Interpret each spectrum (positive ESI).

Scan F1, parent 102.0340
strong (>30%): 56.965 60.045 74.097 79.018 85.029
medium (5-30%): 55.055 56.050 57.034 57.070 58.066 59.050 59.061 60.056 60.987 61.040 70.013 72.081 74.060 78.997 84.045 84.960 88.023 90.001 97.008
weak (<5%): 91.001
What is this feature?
No formula scored well. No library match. RT = 1.7 min

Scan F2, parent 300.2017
strong (>30%): 89.060 [C4H9O2+] 133.086 [C6H13O3+] 283.175 [C12H27O7+]
medium (5-30%): 137.060 [C8H9O2+] 164.920 175.035 177.113 191.091 191.157 284.179
Identity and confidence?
[M+NH4]+ of C12H26O7; best candidate, uncertain: Hexaethylene glycol, OCCOCCOCCOCCOCCOCCO. Likely class: Organooxygen compounds. Estimated probability 0.69. RT = 1.7 min.
Structure candidates for C12H26O7 [M+NH4]+, most likely first: Hexaethylene glycol, OCCOCCOCCOCCOCCOCCO: 69%; something else: 31%

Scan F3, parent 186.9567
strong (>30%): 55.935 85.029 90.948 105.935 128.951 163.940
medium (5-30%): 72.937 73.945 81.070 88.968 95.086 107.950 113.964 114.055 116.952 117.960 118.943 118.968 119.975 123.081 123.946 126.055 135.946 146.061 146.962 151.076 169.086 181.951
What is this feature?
Reads as inorganic or metal-containing ion. Estimated probability 0.80. RT = 1.7 min

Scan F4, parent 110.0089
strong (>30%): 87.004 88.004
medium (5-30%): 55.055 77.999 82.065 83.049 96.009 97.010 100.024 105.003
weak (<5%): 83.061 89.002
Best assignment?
Reads as magnesium adduct ion (MgC3H4NO2+). This scan alone may not settle the call. Estimated probability 0.92. RT = 1.7 min

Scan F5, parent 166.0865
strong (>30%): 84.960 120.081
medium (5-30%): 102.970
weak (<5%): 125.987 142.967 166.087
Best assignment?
Composition C9H12NO2+; not identified further. Much of the strong signal is not assigned to this ion. RT = 1.7 min

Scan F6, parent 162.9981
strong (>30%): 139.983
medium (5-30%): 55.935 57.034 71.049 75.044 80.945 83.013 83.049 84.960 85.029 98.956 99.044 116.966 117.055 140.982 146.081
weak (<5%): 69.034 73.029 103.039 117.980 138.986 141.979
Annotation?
Reads as inorganic or metal-containing ion. This scan alone may not settle the call. Estimated probability 0.78. RT = 1.8 min

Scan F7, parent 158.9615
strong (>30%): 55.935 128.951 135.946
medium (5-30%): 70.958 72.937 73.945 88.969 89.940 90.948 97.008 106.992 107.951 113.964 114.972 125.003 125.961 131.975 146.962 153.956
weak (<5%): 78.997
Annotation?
Reads as inorganic or metal-containing ion. Estimated probability 0.80. RT = 1.9 min

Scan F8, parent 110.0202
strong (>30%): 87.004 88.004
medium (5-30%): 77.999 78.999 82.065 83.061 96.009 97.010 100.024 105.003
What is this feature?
Reads as magnesium adduct ion (MgC2H4N3O+). Estimated probability 0.91. RT = 1.9 min

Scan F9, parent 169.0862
strong (>30%): 81.070 [C6H9+] 109.065 [C7H9O+] 111.044 [C6H7O2+] 123.081 [C8H11O+] 128.971 146.982 169.086 [precursor]
medium (5-30%): 57.034 [C3H5O+] 69.034 [C4H5O+] 79.055 [C6H7+] 87.945 91.889 95.086 [C7H11+] 99.081 [C6H11O+] 105.955 107.086 [C8H11+] 110.068 111.081 [C7H11O+] 124.113 125.097 [C8H13O+] 125.108 127.076 [C7H11O2+] 128.020 146.030 147.025 151.076 [C9H11O2+] 153.055 [C8H9O3+] 153.091
Identity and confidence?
C9H13O3+; most likely C9H12O3 as [M+H]+. No structure assigned. Estimated probability 0.83. RT = 1.9 min.
Structure candidates for C9H12O3 [M+H]+, most likely first: 3,5-dimethyl-5-(2-oxopropyl)furan-2-one, CC(=O)CC1(C)C=C(C)C(=O)O1: 19%; 3-methyl-2-(3-oxobutyl)-2H-furan-5-one, CC(=O)CCC1OC(=O)C=C1C: 8%; CC(=O)CCC1=C(C)COC1=O (in silico): 7%; CC(=O)CC1OC(=O)C(C)=C1C (in silico): 3%; something else: 63%

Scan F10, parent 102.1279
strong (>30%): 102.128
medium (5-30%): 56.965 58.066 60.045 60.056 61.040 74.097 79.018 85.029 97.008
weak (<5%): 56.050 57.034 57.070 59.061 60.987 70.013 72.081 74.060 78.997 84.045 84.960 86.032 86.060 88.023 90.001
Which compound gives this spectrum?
C6H16N+; most likely C6H15N as [M+H]+. No structure assigned. RT = 1.9 min

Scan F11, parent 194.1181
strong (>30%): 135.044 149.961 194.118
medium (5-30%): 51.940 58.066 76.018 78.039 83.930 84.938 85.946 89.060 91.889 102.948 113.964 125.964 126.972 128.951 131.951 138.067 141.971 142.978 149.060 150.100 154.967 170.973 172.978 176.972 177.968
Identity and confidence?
Best ion formula, uncertain: C11H16NO2+. This scan alone may not settle the call. Much of the strong signal is not assigned to this ion. RT = 1.9 min

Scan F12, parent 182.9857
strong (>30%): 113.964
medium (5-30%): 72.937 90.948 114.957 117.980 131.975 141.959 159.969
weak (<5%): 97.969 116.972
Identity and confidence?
Reads as inorganic or metal-containing ion. Estimated probability 0.80. RT = 1.9 min

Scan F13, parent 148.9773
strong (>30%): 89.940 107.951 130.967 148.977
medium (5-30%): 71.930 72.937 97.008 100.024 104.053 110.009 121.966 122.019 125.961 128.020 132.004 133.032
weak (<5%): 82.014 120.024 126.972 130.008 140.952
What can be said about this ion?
Reads as inorganic or metal-containing ion. Estimated probability 0.80. RT = 1.9 min

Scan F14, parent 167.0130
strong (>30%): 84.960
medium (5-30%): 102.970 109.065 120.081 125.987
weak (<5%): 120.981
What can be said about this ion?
Reads as inorganic or metal-containing ion. Estimated probability 0.80. RT = 1.9 min

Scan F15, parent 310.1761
strong (>30%): 130.050 [C5H8NO3+]
medium (5-30%): 84.045 [C4H6NO+] 91.054 [C7H7+] 129.066 [C5H9N2O2+] 131.054 136.076 [C8H10NO+] 147.077 [C5H11N2O3+] 175.034 248.092 265.118 [C13H17N2O4+]
Best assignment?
Best ion formula, uncertain: C15H24N3O4+. Likely class: Carboxylic acids and derivatives. Estimated probability 0.89. RT = 1.9 min

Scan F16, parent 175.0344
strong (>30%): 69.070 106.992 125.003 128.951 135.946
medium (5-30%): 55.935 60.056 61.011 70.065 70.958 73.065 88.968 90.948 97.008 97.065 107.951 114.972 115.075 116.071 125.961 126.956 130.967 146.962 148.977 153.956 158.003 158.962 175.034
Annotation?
Reads as inorganic or metal-containing ion. This scan alone may not settle the call. Estimated probability 0.78. RT = 1.9 min

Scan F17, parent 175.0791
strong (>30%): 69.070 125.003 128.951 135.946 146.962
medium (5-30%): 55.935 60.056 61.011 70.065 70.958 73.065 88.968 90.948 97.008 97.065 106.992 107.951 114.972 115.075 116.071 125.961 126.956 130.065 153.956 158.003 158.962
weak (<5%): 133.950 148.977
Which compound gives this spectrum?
By mass alone: 115.075 C6H11O2+, 97.065 C6H9O+, 73.065 C4H9O+, 69.070 C5H9+. No formula scored well. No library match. RT = 2.0 min

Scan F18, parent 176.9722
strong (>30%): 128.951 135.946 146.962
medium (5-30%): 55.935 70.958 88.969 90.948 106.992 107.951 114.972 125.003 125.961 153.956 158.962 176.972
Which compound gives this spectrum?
Reads as inorganic or metal-containing ion. Estimated probability 0.80. RT = 2.0 min

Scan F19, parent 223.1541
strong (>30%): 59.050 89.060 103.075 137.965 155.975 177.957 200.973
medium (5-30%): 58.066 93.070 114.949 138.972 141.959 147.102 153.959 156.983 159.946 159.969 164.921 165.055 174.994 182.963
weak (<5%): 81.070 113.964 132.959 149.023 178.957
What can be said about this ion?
C10H23O5+; most likely C10H22O5 as [M+H]+. No structure assigned. Much of the strong signal is not assigned to this ion. RT = 2.0 min

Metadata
Organism or sample type: Homo sapiens
MS platform: Q Exactive
Study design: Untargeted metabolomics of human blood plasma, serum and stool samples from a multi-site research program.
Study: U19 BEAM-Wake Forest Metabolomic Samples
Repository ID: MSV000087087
